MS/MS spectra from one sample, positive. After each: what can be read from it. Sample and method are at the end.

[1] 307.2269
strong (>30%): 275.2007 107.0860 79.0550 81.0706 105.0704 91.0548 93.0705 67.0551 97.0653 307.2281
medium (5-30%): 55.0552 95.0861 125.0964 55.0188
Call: Tentatively the lipid FA 18:4;O methyl ester (C19H30O3, [M+H]+). Estimated probability 0.50. CE 27.5.
Peaks: 307.2281 = C19H31O3+ precursor; 275.2007 = C18H27O2+; 125.0964 = C8H13O+; 107.0860 = C8H11+; 105.0704 = C8H9+; 97.0653 = C6H9O+; 95.0861 = C7H11+; 93.0705 = C7H9+; 91.0548 = C7H7+; 81.0706 = C6H9+; 79.0550 = C6H7+; 67.0551 = C5H7+; 55.0552 = C4H7+; 55.0188 = C3H3O+

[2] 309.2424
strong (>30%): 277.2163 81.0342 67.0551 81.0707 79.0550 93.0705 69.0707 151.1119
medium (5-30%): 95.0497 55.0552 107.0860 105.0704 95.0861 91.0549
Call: Tentatively the lipid FA 18:3;O methyl ester (C19H32O3, [M+H]+). Estimated probability 0.63. CE 27.5.
Peaks: 277.2163 = C18H29O2+; 151.1119 = C10H15O+; 107.0860 = C8H11+; 105.0704 = C8H9+; 95.0861 = C7H11+; 95.0497 = C6H7O+; 93.0705 = C7H9+; 91.0549 = C7H7+; 81.0707 = C6H9+; 81.0342 = C5H5O+; 79.0550 = C6H7+; 69.0707 = C5H9+; 67.0551 = C5H7+; 55.0552 = C4H7+

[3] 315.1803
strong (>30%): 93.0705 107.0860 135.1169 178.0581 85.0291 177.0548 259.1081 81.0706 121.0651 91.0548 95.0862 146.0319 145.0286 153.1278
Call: Mass differences fit C6H10O5 to 153.1278, C6H12O6 to 135.1169. Formula candidates: C16H27O6+ (67% of fragment height). If right, neutral C16H26O6, [M+H]+. Under C16H27O6+: assigned ions: 153.1278 C10H17O+, 145.0286 C9H5O2+, 135.1169 C10H15+, 121.0651 C8H9O+, 107.0860 C8H11+, 95.0862 C7H11+, 93.0705 C7H9+, 91.0548 C7H7+, 85.0291 C4H5O2+, 81.0706 C6H9+. CE 27.5.

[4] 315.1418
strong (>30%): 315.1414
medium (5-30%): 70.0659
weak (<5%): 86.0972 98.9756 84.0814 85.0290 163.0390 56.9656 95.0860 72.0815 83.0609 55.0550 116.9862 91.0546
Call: By mass alone: 95.0860 C7H11+, 91.0546 C7H7+, 86.0972 C5H12N+, 85.0290 C4H5O2+, 84.0814 C5H10N+, 83.0609 C4H7N2+, 72.0815 C4H10N+. Possible markers: 91.0546 (benzyl or tropylium), 86.0972 (leucine or isoleucine immonium), 84.0814 (lysine or pipecolate immonium). CE 27.5.

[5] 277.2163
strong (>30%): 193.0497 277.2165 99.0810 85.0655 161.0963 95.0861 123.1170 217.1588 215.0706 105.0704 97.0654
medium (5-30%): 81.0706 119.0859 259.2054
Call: Composition C18H29O2+; not identified further. Estimated probability 1.00. CE 27.5.
Peaks: 277.2165 = C18H29O2+ precursor; 259.2054 = C18H27O+; 217.1588 = C15H21O+; 161.0963 = C11H13O+; 123.1170 = C9H15+; 119.0859 = C9H11+; 105.0704 = C8H9+; 99.0810 = C6H11O+; 97.0654 = C6H9O+; 95.0861 = C7H11+; 85.0655 = C5H9O+; 81.0706 = C6H9+

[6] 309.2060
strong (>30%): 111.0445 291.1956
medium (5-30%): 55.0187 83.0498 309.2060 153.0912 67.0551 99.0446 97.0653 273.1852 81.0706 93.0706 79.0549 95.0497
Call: Tentatively the lipid FA 18:4;O2 (C18H28O4, [M+H]+). Estimated probability 0.56. CE 27.5.
Peaks: 309.2060 = C18H29O4+ precursor; 291.1956 = C18H27O3+; 273.1852 = C18H25O2+; 153.0912 = C9H13O2+; 111.0445 = C6H7O2+; 99.0446 = C5H7O2+; 97.0653 = C6H9O+; 95.0497 = C6H7O+; 93.0706 = C7H9+; 83.0498 = C5H7O+; 81.0706 = C6H9+; 79.0549 = C6H7+; 67.0551 = C5H7+; 55.0187 = C3H3O+

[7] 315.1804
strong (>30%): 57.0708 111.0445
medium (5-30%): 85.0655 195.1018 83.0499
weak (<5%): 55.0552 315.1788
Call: C16H27O6+; most likely C16H26O6 as [M+H]+. No structure assigned. Estimated probability 0.71. CE 27.5.
Peaks: 315.1788 = C16H27O6+ precursor; 195.1018 = C11H15O3+; 111.0445 = C6H7O2+; 85.0655 = C5H9O+; 83.0499 = C5H7O+; 57.0708 = C4H9+
Chance of each structure for C16H26O6 [M+H]+: CC(C)(C)C(=O)OCC1OC=CC(O)C1OC(=O)C(C)(C)C, p=7%; CC(C)CC(=O)OC1COC2C(OC(=O)CC(C)C)COC12, p=6%; CCC(C)C(=O)OC1COC2C(OC(=O)C(C)CC)COC12 (in silico), p=4%; CC(C)(C)C(=O)OC(C=O)CCC(C=O)OC(=O)C(C)(C)C, p=4%; something else, p=79%

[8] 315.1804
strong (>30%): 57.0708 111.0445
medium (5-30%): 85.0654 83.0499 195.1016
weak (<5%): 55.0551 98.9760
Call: C16H27O6+; most likely C16H26O6 as [M+H]+. No structure assigned. Estimated probability 0.71. CE 27.5.
Peaks: 195.1016 = C11H15O3+; 111.0445 = C6H7O2+; 85.0654 = C5H9O+; 83.0499 = C5H7O+; 57.0708 = C4H9+; 55.0551 = C4H7+
Chance of each structure for C16H26O6 [M+H]+: CC(C)(C)C(=O)OCC1OC=CC(O)C1OC(=O)C(C)(C)C, p=7%; CC(C)CC(=O)OC1COC2C(OC(=O)CC(C)C)COC12, p=6%; CCC(C)C(=O)OC1COC2C(OC(=O)C(C)CC)COC12 (in silico), p=4%; CC(C)(C)C(=O)OC(C=O)CCC(C=O)OC(=O)C(C)(C)C, p=4%; something else, p=79%

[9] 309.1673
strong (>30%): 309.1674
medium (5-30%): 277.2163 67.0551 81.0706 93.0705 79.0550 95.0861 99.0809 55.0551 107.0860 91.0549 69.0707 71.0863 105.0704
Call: By mass alone: 107.0860 C8H11+, 105.0704 C8H9+, 99.0809 C6H11O+, 95.0861 C7H11+, 93.0705 C7H9+, 91.0549 C7H7+, 81.0706 C6H9+, 79.0550 C6H7+. Possible markers: 91.0549 (benzyl or tropylium). CE 27.5.

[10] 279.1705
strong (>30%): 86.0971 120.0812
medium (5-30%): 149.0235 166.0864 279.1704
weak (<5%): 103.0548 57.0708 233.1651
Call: Tentatively H-Leu-Phe-OH, CC(C)CC(N)C(=O)NC(Cc1ccccc1)C(=O)O or a related isomer (C15H22N2O3, [M+H]+). Class: Carboxylic acids and derivatives. Estimated probability 0.52. CE 27.5.
Peaks: 279.1704 = C15H23N2O3+ precursor; 166.0864 = C9H12NO2+; 149.0235 = C8H5O3+; 120.0812 = C8H10N+; 86.0971 = C5H12N+
Chance of each structure for C15H22N2O3 [M+H]+: H-Leu-Phe-OH, CC(C)CC(N)C(=O)NC(Cc1ccccc1)C(=O)O, p=52%; H-Ile-Phe, CCC(C)C(N)C(=O)NC(Cc1ccccc1)C(=O)O, p=6%; something else, p=42%

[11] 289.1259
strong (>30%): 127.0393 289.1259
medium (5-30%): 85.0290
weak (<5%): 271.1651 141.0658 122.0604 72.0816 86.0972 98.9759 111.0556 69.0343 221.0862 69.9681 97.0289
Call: By mass alone: 85.0290 C4H5O2+. CE 27.5.

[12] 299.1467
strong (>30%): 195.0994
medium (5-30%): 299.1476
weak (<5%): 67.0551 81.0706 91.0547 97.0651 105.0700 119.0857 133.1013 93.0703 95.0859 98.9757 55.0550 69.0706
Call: Best ion formula, uncertain: C13H24NaO6+. The call may need more than this one scan. Estimated probability 0.72. CE 27.5.
Peaks: 299.1476 = C13H24NaO6+ precursor; 195.0994 = C9H16NaO3+; 105.0700 = C8H9+; 97.0651 = C6H9O+; 91.0547 = C7H7+; 81.0706 = C6H9+; 67.0551 = C5H7+

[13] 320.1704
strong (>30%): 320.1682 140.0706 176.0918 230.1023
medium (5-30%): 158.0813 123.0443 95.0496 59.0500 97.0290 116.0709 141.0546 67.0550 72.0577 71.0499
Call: Formula candidates: C14H26NO7+ (78% of fragment height). Under C14H26NO7+: fragment formulas: 230.1023 C10H16NO5+, 176.0918 C7H14NO4+, 158.0813 C7H12NO3+, 141.0546 C7H9O3+, 123.0443 C7H7O2+, 97.0290 C5H5O2+, 95.0496 C6H7O+, 71.0499 C4H7O+, 67.0550 C5H7+, 59.0500 C3H7O+. CE 27.5.

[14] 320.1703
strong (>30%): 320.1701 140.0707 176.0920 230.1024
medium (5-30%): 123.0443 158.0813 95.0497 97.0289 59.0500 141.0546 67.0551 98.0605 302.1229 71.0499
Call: Best ion formula, uncertain: C14H26NO7+. Estimated probability 0.76. CE 27.5.
Peaks: 320.1701 = C14H26NO7+ precursor; 230.1024 = C10H16NO5+; 176.0920 = C7H14NO4+; 158.0813 = C7H12NO3+; 141.0546 = C7H9O3+; 140.0707 = C7H10NO2+; 123.0443 = C7H7O2+; 98.0605 = C5H8NO+; 97.0289 = C5H5O2+; 95.0497 = C6H7O+; 71.0499 = C4H7O+; 67.0551 = C5H7+; 59.0500 = C3H7O+

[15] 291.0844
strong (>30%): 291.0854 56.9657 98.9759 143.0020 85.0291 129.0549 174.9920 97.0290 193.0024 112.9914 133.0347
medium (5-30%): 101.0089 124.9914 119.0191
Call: By mass alone: 129.0549 C6H9O3+, 97.0290 C5H5O2+, 85.0291 C4H5O2+. CE 27.5.

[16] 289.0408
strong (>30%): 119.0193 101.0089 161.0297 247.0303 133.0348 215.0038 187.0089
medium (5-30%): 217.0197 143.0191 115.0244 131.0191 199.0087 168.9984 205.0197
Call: Mass differences fit C2H2O to 247.0303. CE 27.5.

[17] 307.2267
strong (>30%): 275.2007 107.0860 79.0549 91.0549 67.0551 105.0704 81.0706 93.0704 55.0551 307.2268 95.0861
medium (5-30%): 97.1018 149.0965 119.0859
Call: Tentatively the lipid FA 18:4;O methyl ester (C19H30O3, [M+H]+). Estimated probability 0.50. CE 27.5.
Peaks: 307.2268 = C19H31O3+ precursor; 275.2007 = C18H27O2+; 149.0965 = C10H13O+; 119.0859 = C9H11+; 107.0860 = C8H11+; 105.0704 = C8H9+; 97.1018 = C7H13+; 95.0861 = C7H11+; 93.0704 = C7H9+; 91.0549 = C7H7+; 81.0706 = C6H9+; 79.0549 = C6H7+; 67.0551 = C5H7+; 55.0551 = C4H7+

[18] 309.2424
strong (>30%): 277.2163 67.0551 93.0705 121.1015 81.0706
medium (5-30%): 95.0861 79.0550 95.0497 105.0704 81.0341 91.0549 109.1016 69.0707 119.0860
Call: Tentatively the lipid FA 18:3;O methyl ester (C19H32O3, [M+H]+). Estimated probability 0.62. CE 27.5.
Peaks: 277.2163 = C18H29O2+; 121.1015 = C9H13+; 119.0860 = C9H11+; 109.1016 = C8H13+; 105.0704 = C8H9+; 95.0861 = C7H11+; 95.0497 = C6H7O+; 93.0705 = C7H9+; 91.0549 = C7H7+; 81.0706 = C6H9+; 81.0341 = C5H5O+; 79.0550 = C6H7+; 69.0707 = C5H9+; 67.0551 = C5H7+

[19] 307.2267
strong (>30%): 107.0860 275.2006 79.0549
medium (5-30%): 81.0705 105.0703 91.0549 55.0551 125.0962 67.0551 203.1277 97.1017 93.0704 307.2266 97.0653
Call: Tentatively the lipid FA 18:4;O methyl ester (C19H30O3, [M+H]+). Estimated probability 0.50. CE 27.5.
Peaks: 307.2266 = C19H31O3+ precursor; 275.2006 = C18H27O2+; 125.0962 = C8H13O+; 107.0860 = C8H11+; 105.0703 = C8H9+; 97.1017 = C7H13+; 97.0653 = C6H9O+; 93.0704 = C7H9+; 91.0549 = C7H7+; 81.0705 = C6H9+; 79.0549 = C6H7+; 67.0551 = C5H7+; 55.0551 = C4H7+

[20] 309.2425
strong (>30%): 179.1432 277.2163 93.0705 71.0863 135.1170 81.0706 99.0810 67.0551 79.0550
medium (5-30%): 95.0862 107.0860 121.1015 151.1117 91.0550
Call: Tentatively the lipid FA 18:3;O methyl ester (C19H32O3, [M+H]+). Estimated probability 0.65. CE 27.5.
Peaks: 277.2163 = C18H29O2+; 179.1432 = C12H19O+; 151.1117 = C10H15O+; 135.1170 = C10H15+; 121.1015 = C9H13+; 107.0860 = C8H11+; 99.0810 = C6H11O+; 95.0862 = C7H11+; 93.0705 = C7H9+; 91.0550 = C7H7+; 81.0706 = C6H9+; 79.0550 = C6H7+; 71.0863 = C5H11+; 67.0551 = C5H7+

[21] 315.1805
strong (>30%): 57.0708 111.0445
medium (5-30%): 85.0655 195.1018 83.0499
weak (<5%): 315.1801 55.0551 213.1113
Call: C16H27O6+; most likely C16H26O6 as [M+H]+. No structure assigned. Estimated probability 0.71. CE 27.5.
Peaks: 315.1801 = C16H27O6+ precursor; 195.1018 = C11H15O3+; 111.0445 = C6H7O2+; 85.0655 = C5H9O+; 83.0499 = C5H7O+; 57.0708 = C4H9+
Chance of each structure for C16H26O6 [M+H]+: CC(C)(C)C(=O)OCC1OC=CC(O)C1OC(=O)C(C)(C)C, p=7%; CC(C)CC(=O)OC1COC2C(OC(=O)CC(C)C)COC12, p=6%; CCC(C)C(=O)OC1COC2C(OC(=O)C(C)CC)COC12 (in silico), p=4%; CC(C)(C)C(=O)OC(C=O)CCC(C=O)OC(=O)C(C)(C)C, p=4%; something else, p=79%

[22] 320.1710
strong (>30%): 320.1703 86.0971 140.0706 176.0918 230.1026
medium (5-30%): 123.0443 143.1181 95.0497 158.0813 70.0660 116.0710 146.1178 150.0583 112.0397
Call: Best ion formula, uncertain: C14H26NO7+. Estimated probability 0.76. CE 27.5.
Peaks: 320.1703 = C14H26NO7+ precursor; 230.1026 = C10H16NO5+; 176.0918 = C7H14NO4+; 158.0813 = C7H12NO3+; 146.1178 = C7H16NO2+; 140.0706 = C7H10NO2+; 123.0443 = C7H7O2+; 116.0710 = C5H10NO2+; 112.0397 = C5H6NO2+; 95.0497 = C6H7O+; 86.0971 = C5H12N+; 70.0660 = C4H8N+

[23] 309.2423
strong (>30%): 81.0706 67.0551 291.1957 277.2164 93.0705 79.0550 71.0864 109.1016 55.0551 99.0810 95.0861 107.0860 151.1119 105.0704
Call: Tentatively the lipid FA 18:3;O methyl ester (C19H32O3, [M+H]+). Estimated probability 0.62. CE 27.5.
Peaks: 277.2164 = C18H29O2+; 151.1119 = C10H15O+; 109.1016 = C8H13+; 107.0860 = C8H11+; 105.0704 = C8H9+; 99.0810 = C6H11O+; 95.0861 = C7H11+; 93.0705 = C7H9+; 81.0706 = C6H9+; 79.0550 = C6H7+; 71.0864 = C5H11+; 67.0551 = C5H7+; 55.0551 = C4H7+

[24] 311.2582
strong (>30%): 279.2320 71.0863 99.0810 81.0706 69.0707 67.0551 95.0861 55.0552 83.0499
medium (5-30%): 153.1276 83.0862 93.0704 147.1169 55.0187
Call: Tentatively the lipid FA 18:2;O methyl ester (C19H34O3, [M+H]+). Estimated probability 0.65. CE 27.5.
Peaks: 279.2320 = C18H31O2+; 153.1276 = C10H17O+; 147.1169 = C11H15+; 99.0810 = C6H11O+; 95.0861 = C7H11+; 93.0704 = C7H9+; 83.0862 = C6H11+; 83.0499 = C5H7O+; 81.0706 = C6H9+; 71.0863 = C5H11+; 69.0707 = C5H9+; 67.0551 = C5H7+; 55.0552 = C4H7+; 55.0187 = C3H3O+

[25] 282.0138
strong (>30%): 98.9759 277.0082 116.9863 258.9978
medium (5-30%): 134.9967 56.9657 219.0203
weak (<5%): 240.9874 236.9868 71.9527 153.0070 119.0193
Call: Likely calcium adduct ion: CaC6H12NO9+. Estimated probability 0.74. CE 27.5.

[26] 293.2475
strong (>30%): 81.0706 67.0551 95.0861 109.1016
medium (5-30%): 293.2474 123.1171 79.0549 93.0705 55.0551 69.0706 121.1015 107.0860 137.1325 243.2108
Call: Tentatively the lipid FA 18:3 methyl ester (C19H32O2, [M+H]+). Estimated probability 0.59. CE 27.5.
Peaks: 293.2474 = C19H33O2+ precursor; 243.2108 = C18H27+; 137.1325 = C10H17+; 123.1171 = C9H15+; 121.1015 = C9H13+; 109.1016 = C8H13+; 107.0860 = C8H11+; 95.0861 = C7H11+; 93.0705 = C7H9+; 81.0706 = C6H9+; 79.0549 = C6H7+; 69.0706 = C5H9+; 67.0551 = C5H7+; 55.0551 = C4H7+

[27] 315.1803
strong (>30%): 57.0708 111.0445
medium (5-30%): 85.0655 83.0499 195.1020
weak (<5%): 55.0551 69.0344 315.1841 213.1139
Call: C16H27O6+; most likely C16H26O6 as [M+H]+. No structure assigned. Estimated probability 0.71. CE 27.5.
Peaks: 315.1841 = C16H27O6+ precursor; 195.1020 = C11H15O3+; 111.0445 = C6H7O2+; 85.0655 = C5H9O+; 83.0499 = C5H7O+; 57.0708 = C4H9+
Chance of each structure for C16H26O6 [M+H]+: CC(C)(C)C(=O)OCC1OC=CC(O)C1OC(=O)C(C)(C)C, p=7%; CC(C)CC(=O)OC1COC2C(OC(=O)CC(C)C)COC12, p=6%; CCC(C)C(=O)OC1COC2C(OC(=O)C(C)CC)COC12 (in silico), p=4%; CC(C)(C)C(=O)OC(C=O)CCC(C=O)OC(=O)C(C)(C)C, p=4%; something else, p=79%

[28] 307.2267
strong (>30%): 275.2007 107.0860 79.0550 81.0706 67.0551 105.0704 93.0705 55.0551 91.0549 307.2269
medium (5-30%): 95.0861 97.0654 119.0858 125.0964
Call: Tentatively the lipid FA 18:4;O methyl ester (C19H30O3, [M+H]+). Estimated probability 0.50. CE 27.5.
Peaks: 307.2269 = C19H31O3+ precursor; 275.2007 = C18H27O2+; 125.0964 = C8H13O+; 119.0858 = C9H11+; 107.0860 = C8H11+; 105.0704 = C8H9+; 97.0654 = C6H9O+; 95.0861 = C7H11+; 93.0705 = C7H9+; 91.0549 = C7H7+; 81.0706 = C6H9+; 79.0550 = C6H7+; 67.0551 = C5H7+; 55.0551 = C4H7+

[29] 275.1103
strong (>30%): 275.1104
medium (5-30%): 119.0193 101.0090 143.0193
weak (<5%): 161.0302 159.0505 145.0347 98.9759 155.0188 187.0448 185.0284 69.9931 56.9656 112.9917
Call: Not annotated. CE 27.5.

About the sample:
Study organism: Calystegia hederacea
Instrument: Q Exactive
Data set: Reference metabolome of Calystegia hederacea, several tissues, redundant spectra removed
